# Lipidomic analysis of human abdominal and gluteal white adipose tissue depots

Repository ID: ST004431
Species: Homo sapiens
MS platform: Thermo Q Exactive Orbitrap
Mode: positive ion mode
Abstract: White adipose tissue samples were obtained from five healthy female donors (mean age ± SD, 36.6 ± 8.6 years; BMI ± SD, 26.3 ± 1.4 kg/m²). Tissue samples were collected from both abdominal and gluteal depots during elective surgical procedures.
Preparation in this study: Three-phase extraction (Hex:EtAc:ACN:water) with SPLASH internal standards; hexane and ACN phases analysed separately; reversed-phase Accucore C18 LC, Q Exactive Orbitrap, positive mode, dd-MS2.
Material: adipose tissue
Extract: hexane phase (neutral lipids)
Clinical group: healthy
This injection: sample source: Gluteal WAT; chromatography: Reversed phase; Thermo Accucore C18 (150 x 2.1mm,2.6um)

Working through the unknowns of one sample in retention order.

Scan(Title=1, PrecursorMz=738.6262, Z="1+", RtSeconds=10, Ce=27.5, Mz=[57.0707, 71.0863, 81.0706, 83.0863, 95.0861, 97.1018, 109.1017, 439.3431, 465.3584, 577.5198], relInt=[35, 25, 100, 42, 62, 27, 58, 53, 71, 51], ann=["C4H9+", "C5H11+", "C6H9+", "C6H11+", "C7H11+", "C7H13+", "C8H13+", "C26H47O5+", "C28H49O5+", "C37H69O4+"])
Interpretation: Ion formula probably C44H84NO7+.

Scan(Title=2, PrecursorMz=299.2587, RtSeconds=75, Ce=27.5, Mz=[57.0708, 69.0706, 81.0705, 83.0862, 95.0862, 109.1017, 183.0920, 211.0869, 256.1213, 257.1289], relInt=[77, 55, 52, 70, 77, 50, 86, 88, 100, 72], ann=["C4H9+", "C5H9+", "C6H9+", "C6H11+", "C7H11+", "C8H13+", "", "", "", ""])
Interpretation: The ion is C18H35O3+. The spectrum may be mixed.
Chance of each structure: 0.28 FA 18:1+1O, CCCCCCCCC1OC1CCCCCCCC(=O)O as [M+H]+ | 0.08 9,10-Dihydroxystearic acid, CCCCCCCCC(O)C(O)CCCCCCCC(=O)O as [M+H-H2O]+ | 0.64 something else

Scan(Title=3, PrecursorMz=769.5971, Z="1+", RtSeconds=766, Ce=27.5, Mz=[81.0707, 95.0861, 109.1017, 195.0996, 487.3405, 513.3582, 515.3726, 575.5034, 597.4861, 769.5968], relInt=[6, 6, 9, 20, 18, 6, 13, 8, 9, 100], ann=["C6H9+", "C7H11+", "C8H13+", "C9H16NaO3+", "C28H48NaO5+", "C30H50NaO5+", "C30H52NaO5+", "C35H68NaO4+", "", "C46H82NaO7+ (precursor)"])
Interpretation: Ion formula probably C46H82NaO7+.
